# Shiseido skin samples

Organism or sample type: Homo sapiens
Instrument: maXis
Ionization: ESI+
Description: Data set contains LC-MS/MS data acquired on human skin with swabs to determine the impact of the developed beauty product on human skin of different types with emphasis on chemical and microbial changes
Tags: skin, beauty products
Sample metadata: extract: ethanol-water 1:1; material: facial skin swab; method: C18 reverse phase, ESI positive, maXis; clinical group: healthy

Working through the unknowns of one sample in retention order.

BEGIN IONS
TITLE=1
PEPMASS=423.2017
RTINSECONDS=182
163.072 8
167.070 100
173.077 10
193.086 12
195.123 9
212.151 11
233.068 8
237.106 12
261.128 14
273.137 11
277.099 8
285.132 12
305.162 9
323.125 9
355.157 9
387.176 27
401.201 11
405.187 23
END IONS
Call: Ion C22H31O8+, likely [M+H]+ of C22H30O8; structure open. Estimated probability 0.81.
Chance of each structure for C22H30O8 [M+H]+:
38% 5,5'-Dimethoxysecoisolariciresinol, COc1cc(CC(CO)C(CO)Cc2cc(OC)c(O)c(OC)c2)cc(OC)c1O
62% none of these
Peaks:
m/z 405.187 C22H29O7+ loss of H2O
m/z 355.157 C21H23O5+ loss of CH8O3
m/z 323.125 C20H19O4+
m/z 305.162 C14H25O7+
m/z 285.132 C14H21O6+
m/z 261.128 C19H17O+
m/z 233.068 C9H13O7+
m/z 195.123 C8H19O5+
m/z 193.086 C11H13O3+
m/z 167.070 C9H11O3+

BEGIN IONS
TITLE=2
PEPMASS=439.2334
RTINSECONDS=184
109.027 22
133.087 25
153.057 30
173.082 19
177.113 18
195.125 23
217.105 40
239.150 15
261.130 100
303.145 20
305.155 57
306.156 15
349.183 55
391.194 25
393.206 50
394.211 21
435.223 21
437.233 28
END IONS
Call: Tentative formulas, best first: C24H31N4O4+ (score 0.10, explains 91%).

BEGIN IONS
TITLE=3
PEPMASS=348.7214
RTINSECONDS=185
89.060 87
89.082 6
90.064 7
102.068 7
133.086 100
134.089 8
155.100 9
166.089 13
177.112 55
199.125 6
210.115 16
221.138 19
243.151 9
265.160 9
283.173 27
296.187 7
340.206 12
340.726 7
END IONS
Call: Low-mass fragments fit 89.060 C4H9O2+.

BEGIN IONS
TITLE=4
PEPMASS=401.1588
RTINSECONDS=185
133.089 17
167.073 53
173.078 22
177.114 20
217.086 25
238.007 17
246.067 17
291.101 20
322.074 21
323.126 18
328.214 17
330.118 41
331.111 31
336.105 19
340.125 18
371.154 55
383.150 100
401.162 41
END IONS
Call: Best ion formula, uncertain: C22H25O7+. A better scan would help confirm this. Much of the strong signal is not assigned to this ion.

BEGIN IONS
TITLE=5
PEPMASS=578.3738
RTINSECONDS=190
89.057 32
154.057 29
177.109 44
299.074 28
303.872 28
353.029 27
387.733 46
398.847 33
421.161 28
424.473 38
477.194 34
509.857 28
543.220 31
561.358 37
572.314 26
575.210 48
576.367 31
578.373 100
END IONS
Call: Best ion formula, uncertain: C25H56NO13+. A better scan would help confirm this. Much of the strong signal is not assigned to this ion.

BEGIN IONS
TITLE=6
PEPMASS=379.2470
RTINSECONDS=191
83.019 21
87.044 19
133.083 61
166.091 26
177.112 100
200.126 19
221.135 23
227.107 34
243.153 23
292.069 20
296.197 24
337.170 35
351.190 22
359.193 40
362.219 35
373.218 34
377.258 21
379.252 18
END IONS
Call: Precursor loses NH3 to 362.219. Low-mass fragments fit 87.044 C4H7O2+.

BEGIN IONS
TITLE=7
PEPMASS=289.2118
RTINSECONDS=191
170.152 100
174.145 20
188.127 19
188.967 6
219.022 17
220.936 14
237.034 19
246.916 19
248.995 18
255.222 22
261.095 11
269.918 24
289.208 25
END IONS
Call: Composition C14H29N2O4+; not identified further. A better scan would help confirm this. Much of the strong signal is not assigned to this ion.

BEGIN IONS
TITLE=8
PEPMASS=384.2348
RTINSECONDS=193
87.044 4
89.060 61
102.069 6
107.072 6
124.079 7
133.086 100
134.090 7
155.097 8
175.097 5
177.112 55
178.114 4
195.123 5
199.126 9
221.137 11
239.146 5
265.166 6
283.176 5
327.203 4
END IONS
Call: Ion C18H35NNaO6+, likely [M+Na]+ of C18H35NO6; structure open. This ion alone may not settle the call. Estimated probability 0.76.
Peaks:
m/z 265.166 C12H25O6+
m/z 221.137 C10H21O5+
m/z 195.123 C8H19O5+
m/z 177.112 C8H17O4+
m/z 175.097 C8H15O4+
m/z 133.086 C6H13O3+
m/z 107.072 C4H11O3+
m/z 89.060 C4H9O2+
m/z 87.044 C4H7O2+
